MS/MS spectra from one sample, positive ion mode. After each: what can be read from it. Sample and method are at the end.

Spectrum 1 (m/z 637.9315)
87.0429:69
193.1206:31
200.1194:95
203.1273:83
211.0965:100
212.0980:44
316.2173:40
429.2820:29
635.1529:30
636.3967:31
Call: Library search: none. No confident formula. Retention 9.6 min.

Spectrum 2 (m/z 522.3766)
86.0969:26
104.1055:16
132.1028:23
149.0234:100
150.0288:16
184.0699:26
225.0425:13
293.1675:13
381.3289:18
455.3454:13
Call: Best ion formula, uncertain: C30H52NO6+. Some main peaks are unassigned, so the spectrum may be mixed. Retention 9.9 min.

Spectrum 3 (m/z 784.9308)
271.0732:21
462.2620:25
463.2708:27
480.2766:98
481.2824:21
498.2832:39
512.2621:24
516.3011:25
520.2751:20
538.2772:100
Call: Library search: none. No confident formula. Retention 4.4 min.

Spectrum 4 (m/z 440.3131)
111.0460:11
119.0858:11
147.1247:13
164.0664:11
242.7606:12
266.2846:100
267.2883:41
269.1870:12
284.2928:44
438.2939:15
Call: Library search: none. No confident formula. Fragments with one fitting formula: 147.1247 C5H15N4O+, 119.0858 C9H11+. Retention 6.9 min.

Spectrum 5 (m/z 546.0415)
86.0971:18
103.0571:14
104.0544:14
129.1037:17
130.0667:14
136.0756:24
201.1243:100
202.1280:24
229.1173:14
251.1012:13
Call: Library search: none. No confident formula. Fragments with one fitting formula: 86.0971 C5H12N+. Retention 4.9 min.

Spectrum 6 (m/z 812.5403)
313.2692:19
313.2918:13
314.2704:14 = C18H36NO3+
402.2905:11
459.2478:37 = C23H40O7P+
460.2509:17
484.2855:11
518.3246:100 = C26H49NO7P+
519.3251:57 = C30H48O5P+
520.3316:13
Call: Best ion formula, uncertain: C44H79NO10P+. The call may need more than this one scan. Confidence 0.53. Retention 6.7 min.

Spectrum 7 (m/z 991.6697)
104.1048:14
171.1533:16
184.0734:29 = C5H15NO4P+
481.3565:14
484.2776:19
496.3394:100
518.3181:28
519.3223:18
655.2448:14
991.6716:29 = precursor
Call: Ion formula C48H101N2O14P2+; adduct and structure open. This scan alone may not settle the call. Confidence 0.95. Retention 6.7 min.

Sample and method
Organism: Mus musculus
MS platform: maXis
Study design: Metabolomes of organs from germ-free and specific pathogen free female mice were profiled to see how the microbiota shapes the chemistry of many body sites. Tissues were extracted with ethanol-water or methanol-water, with blanks and pooled mixes included.
This injection: health: healthy; genotype: specific pathogen free; method: extraction ethanol-water (9:1); C18 positive ESI; sex: female; extract: ethanol-water (9:1)
Dataset: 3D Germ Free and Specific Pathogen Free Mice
